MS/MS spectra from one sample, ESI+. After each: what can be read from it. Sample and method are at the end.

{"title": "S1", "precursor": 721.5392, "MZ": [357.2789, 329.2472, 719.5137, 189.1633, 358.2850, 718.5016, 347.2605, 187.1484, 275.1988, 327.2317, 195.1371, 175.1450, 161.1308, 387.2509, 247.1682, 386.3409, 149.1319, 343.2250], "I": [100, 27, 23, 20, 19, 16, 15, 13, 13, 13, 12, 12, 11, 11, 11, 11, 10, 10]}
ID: Tentative composition C46H73O6+. Confidence 0.78. Elutes at 6.2 min.
Peak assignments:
149.1319 C11H17+
187.1484 C14H19+
189.1633 C14H21+
195.1371 C12H19O2+
247.1682 C16H23O2+
327.2317 C22H31O2+
329.2472 C22H33O2+
343.2250 C22H31O3+
357.2789 C24H37O2+

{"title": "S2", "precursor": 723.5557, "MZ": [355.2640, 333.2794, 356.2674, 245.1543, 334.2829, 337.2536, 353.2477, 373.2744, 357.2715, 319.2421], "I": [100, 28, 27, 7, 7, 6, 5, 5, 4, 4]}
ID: The ion is C46H75O6+. Elutes at 6.3 min.

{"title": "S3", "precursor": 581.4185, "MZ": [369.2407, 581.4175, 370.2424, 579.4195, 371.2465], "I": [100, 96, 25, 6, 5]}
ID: Tentative composition C35H58NaO5+. Elutes at 6.1 min.
Peak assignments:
369.2407 C24H33O3+
581.4175 C35H58NaO5+ (precursor)

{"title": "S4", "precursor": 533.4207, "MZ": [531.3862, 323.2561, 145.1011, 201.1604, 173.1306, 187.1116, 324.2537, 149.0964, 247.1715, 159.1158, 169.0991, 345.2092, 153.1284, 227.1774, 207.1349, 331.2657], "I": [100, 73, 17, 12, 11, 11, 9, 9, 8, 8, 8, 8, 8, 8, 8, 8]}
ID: Tentative composition C33H57O5+. A better scan would help confirm this. Elutes at 6.2 min.

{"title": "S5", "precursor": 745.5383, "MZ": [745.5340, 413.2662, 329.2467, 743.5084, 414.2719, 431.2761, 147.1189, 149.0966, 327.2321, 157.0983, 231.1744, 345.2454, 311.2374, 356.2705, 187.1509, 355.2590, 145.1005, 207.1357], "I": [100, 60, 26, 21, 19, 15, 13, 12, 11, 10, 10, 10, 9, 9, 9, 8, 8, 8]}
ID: Likely CCCCCC=CCC=CCC=CCC=CCCCCCC(=O)OC1CCC2(C)C(C1)CC(O)C1C2CC(O)C2(C)C(C(C)CCC(=O)O)CCC12 or a close isomer (C46H74O6, [M+Na]+). Class: Steroids and steroid derivatives. Another ion of the same compound would help confirm this. Confidence 0.73. Elutes at 6.4 min.
Peak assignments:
149.0966 C10H13O+
207.1357 C11H20NaO2+
231.1744 C16H23O+
327.2321 C22H31O2+
329.2467 C22H33O2+
355.2590 C22H36NaO2+
356.2705 C24H36O2+•
413.2662 C24H38NaO4+
431.2761 C24H40NaO5+
745.5340 C46H74NaO6+ (precursor)

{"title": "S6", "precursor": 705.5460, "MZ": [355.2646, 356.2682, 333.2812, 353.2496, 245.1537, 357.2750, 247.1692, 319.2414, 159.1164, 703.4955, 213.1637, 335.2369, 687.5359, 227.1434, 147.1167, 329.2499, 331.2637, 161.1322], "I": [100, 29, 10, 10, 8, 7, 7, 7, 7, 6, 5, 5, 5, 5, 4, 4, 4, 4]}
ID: The ion is C46H73O5+. Another ion of the same compound would help confirm this. Elutes at 6.3 min.

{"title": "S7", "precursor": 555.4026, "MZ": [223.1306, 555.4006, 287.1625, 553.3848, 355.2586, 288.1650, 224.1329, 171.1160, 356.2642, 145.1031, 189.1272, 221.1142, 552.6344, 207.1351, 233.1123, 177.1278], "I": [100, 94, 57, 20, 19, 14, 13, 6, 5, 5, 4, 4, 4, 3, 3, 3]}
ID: Tentative composition C33H56NaO5+. Another ion of the same compound would help confirm this. Elutes at 6.1 min.

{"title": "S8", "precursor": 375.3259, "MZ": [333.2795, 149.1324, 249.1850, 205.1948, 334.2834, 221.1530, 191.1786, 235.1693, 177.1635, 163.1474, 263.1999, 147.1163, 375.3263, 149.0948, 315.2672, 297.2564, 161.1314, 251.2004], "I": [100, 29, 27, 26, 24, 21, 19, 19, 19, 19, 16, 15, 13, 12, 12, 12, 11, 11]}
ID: Tentative composition C25H43O2+. Confidence 0.87. Elutes at 6.3 min.
Peak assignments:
149.0948 C10H13O+
149.1324 C11H17+
161.1314 C12H17+
163.1474 C12H19+
177.1635 C13H21+
191.1786 C14H23+
205.1948 C15H25+
221.1530 C14H21O2+
235.1693 C15H23O2+
249.1850 C16H25O2+
251.2004 C16H27O2+
263.1999 C17H27O2+
297.2564 C22H33+ (C3H10O2 lost)
315.2672 C22H35O+ (C3H8O lost)
375.3263 C25H43O2+ (precursor)

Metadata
MS platform: maXis
Preparation in this study: Chemically synthesized acyl ester mixtures; LC-MS/MS on Bruker maXis HD Q-ToF, Kinetex polar C18 column, water/acetonitrile with 0.1% formic acid gradient, positive mode.
Method: LC-MS/MS, maXis Q-ToF, positive mode
Material: synthetic acyl ester mixture with fatty acid C22:4
Run type: standard
Title: Synthetic mixtures of acyl esters
